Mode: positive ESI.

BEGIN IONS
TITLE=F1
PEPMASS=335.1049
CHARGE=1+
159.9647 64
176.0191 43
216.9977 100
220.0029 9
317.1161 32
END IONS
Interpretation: Ion formula probably C16H19N2O4S+. A better scan would help confirm this. Much of the strong signal is not assigned to this ion. RT = 2.7 min

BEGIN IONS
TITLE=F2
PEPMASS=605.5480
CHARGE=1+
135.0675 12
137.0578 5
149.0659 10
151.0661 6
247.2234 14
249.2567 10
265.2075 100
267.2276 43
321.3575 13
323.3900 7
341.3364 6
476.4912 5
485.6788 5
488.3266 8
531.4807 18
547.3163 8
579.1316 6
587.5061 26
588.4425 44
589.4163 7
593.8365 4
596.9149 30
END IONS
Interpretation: Ion formula C39H73O4+; adduct and structure open. A better scan would help confirm this. Much of the strong signal is not assigned to this ion. RT = 3.1 min

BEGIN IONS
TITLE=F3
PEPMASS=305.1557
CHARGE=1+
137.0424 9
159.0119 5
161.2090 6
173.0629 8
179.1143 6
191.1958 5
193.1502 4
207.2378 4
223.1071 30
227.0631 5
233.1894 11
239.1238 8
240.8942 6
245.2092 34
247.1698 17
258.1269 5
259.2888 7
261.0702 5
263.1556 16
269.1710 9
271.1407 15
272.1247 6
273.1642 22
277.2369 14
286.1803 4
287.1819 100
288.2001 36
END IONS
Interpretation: Ion formula probably C12H26NaO7+. This ion alone may not settle the call. RT = 3.2 min

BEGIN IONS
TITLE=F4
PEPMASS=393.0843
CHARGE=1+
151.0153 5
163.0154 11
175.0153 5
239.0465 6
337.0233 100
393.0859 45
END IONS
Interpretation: Mass differences fit C4H8 to 337.0233. Tentative formulas, best first: C20H19NaO5P+, score 0.11. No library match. RT = 2.9 min

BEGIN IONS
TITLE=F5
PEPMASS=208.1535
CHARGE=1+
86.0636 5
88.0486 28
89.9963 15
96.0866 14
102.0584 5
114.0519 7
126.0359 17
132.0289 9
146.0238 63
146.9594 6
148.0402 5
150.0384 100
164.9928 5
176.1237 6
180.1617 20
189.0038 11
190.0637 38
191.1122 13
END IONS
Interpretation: Ion formula probably C9H22NO4+. A better scan would help confirm this. Much of the strong signal is not assigned to this ion. RT = 3.0 min

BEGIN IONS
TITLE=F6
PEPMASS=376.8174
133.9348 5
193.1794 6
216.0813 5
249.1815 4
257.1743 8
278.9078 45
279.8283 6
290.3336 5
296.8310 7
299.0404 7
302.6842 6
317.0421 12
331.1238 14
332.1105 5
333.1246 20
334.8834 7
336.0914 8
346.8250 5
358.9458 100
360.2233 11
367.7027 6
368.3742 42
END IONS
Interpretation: Likely inorganic or metal-containing ion. A better scan would help confirm this. (p = 0.78). RT = 2.6 min

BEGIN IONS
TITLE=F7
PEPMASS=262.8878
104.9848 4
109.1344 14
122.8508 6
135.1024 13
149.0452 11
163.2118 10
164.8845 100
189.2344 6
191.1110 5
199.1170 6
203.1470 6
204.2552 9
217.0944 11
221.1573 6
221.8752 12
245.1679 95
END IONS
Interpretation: Likely inorganic or metal-containing ion. A better scan would help confirm this. (p = 0.78). RT = 2.6 min

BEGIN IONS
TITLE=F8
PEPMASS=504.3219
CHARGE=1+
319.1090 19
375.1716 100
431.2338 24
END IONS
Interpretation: Ion C29H47NO4P+, likely [M+NH4]+ of C29H43O4P; structure open. (p = 0.75). RT = 2.8 min.
Chance of each structure for C29H43O4P [M+NH4]+: 37% CC(C)(C)c1cc2c(c(C(C)(C)C)c1)OP(=O)(O)Oc1c(cc(C(C)(C)C)cc1C(C)(C)C)C2; 63% other
Peak assignments: 431.2338 = C25H36O4P+; 375.1716 = C21H28O4P+; 319.1090 = C17H20O4P+

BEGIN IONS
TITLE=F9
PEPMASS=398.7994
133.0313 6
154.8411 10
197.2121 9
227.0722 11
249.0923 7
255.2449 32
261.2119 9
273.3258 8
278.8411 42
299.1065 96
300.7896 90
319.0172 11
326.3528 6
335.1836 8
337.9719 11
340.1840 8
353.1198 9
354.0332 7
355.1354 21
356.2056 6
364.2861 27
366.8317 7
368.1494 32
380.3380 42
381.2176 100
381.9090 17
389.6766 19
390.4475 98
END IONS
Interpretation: Likely inorganic or metal-containing ion. A better scan would help confirm this. (p = 0.77). RT = 2.6 min

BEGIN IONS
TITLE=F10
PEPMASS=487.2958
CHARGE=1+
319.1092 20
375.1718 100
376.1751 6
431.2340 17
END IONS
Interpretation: [M+H]+ of C29H43O4P; best candidate, uncertain: CC(C)(C)c1cc2c(c(C(C)(C)C)c1)OP(=O)(O)Oc1c(cc(C(C)(C)C)cc1C(C)(C)C)C2. (p = 0.53). RT = 2.8 min.
Chance of each structure for C29H43O4P [M+H]+: 53% CC(C)(C)c1cc2c(c(C(C)(C)C)c1)OP(=O)(O)Oc1c(cc(C(C)(C)C)cc1C(C)(C)C)C2; 4% CC(C)(C)c1ccc2c(C(C)(C)C)c1Cc1c(C(C)(C)C)ccc(c1C(C)(C)C)OP(=O)(O)O2; 4% COP1(=O)Oc2c(cc(C(C)(C)C)cc2C(C)(C)C)-c2cc(C(C)(C)C)cc(C(C)(C)C)c2O1; 4% CC(C)(C)c1cc2c(c(C(C)(C)C)c1)Cc1c(cc(C(C)(C)C)cc1C(C)(C)C)OP(=O)(O)O2; 35% other
Peak assignments: 431.2340 = C25H36O4P+; 375.1718 = C21H28O4P+; 319.1092 = C17H20O4P+

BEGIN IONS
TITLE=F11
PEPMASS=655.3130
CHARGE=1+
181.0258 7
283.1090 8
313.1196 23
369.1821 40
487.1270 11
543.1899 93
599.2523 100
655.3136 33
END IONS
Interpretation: Mass differences fit C4H8 to 599.2523. Tentative formulas, best first: C40H44N2NaO5+, score 0.19. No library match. RT = 3.1 min

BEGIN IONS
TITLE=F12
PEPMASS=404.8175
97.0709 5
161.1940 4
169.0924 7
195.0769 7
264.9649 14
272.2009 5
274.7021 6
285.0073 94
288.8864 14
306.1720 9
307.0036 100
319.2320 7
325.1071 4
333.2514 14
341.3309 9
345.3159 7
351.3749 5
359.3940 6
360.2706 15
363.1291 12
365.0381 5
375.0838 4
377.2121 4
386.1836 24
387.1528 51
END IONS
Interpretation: Likely inorganic or metal-containing ion. A better scan would help confirm this. (p = 0.78). RT = 2.6 min

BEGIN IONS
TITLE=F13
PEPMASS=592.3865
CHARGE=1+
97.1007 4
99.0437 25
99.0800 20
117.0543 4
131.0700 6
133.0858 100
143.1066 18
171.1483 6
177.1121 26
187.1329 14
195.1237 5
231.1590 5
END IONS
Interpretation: Ion formula probably C26H58NO13+. (p = 0.62). RT = 3.2 min.
Peak assignments: 231.1590 = C12H23O4+; 187.1329 = C10H19O3+; 177.1121 = C8H17O4+; 143.1066 = C8H15O2+; 133.0858 = C6H13O3+; 131.0700 = C6H11O3+; 117.0543 = C5H9O3+; 99.0800 = C6H11O+; 99.0437 = C5H7O2+; 97.1007 = C7H13+

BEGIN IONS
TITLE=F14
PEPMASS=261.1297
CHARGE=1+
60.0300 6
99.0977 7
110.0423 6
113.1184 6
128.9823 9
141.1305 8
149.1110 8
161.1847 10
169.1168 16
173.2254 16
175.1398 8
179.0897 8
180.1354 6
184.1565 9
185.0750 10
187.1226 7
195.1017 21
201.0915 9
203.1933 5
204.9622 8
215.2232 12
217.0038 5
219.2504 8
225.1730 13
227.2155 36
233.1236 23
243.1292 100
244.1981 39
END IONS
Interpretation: Ion formula probably C10H22NaO6+. This ion alone may not settle the call. Much of the strong signal is not assigned to this ion. RT = 3.2 min

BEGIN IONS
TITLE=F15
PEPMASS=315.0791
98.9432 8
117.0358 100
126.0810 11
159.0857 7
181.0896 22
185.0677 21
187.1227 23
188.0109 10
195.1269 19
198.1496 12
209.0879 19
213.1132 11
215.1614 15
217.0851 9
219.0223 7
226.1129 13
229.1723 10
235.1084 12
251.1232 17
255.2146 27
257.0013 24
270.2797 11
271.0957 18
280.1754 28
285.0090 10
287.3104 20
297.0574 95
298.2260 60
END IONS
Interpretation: Ion formula probably C10H16N2NaO8+. This ion alone may not settle the call. Much of the strong signal is not assigned to this ion. RT = 2.7 min

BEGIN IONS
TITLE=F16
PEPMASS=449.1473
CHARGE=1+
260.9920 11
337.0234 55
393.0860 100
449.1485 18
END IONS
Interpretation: Ion formula probably C19H31O8P2+. A better scan would help confirm this. (p = 0.70). RT = 2.7 min.
Chance of each structure for C19H30O8P2 [M+H]+: 32% CC(C)(C)c1ccc(OP2(=O)OCC3(COP(=O)(O)OC3)CO2)c(C(C)(C)C)c1; 68% other
Peak assignments: 449.1485 = C19H31O8P2+ (precursor); 393.0860 = C15H23O8P2+; 337.0234 = C11H15O8P2+; 260.9920 = C5H11O8P2+

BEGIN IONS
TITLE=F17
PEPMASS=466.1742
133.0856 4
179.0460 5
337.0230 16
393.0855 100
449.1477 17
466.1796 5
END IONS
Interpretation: Tentative formulas, best first: C28H24N3O4+, score 0.89. Under C28H24N3O4+: fragment formulas: 449.1477 C28H21N2O4+, 393.0855 C24H13N2O4+. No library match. RT = 2.8 min

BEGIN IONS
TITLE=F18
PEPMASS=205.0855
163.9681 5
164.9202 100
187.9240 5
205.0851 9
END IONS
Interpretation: Likely inorganic or metal-containing ion. A better scan would help confirm this. (p = 0.78). RT = 2.6 min

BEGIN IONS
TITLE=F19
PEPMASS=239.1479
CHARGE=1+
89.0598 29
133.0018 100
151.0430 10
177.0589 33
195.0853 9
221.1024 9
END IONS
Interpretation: Ion formula C10H23O6+; adduct and structure open. A better scan would help confirm this. Much of the strong signal is not assigned to this ion. RT = 2.9 min

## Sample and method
Source: Homo sapiens
Acquired on: LTQ Orbitrap Velos
This injection: time: 18 hours; treatment: mock infection; method: lipidomics, positive mode; material: Calu-3 2B4 cells
Data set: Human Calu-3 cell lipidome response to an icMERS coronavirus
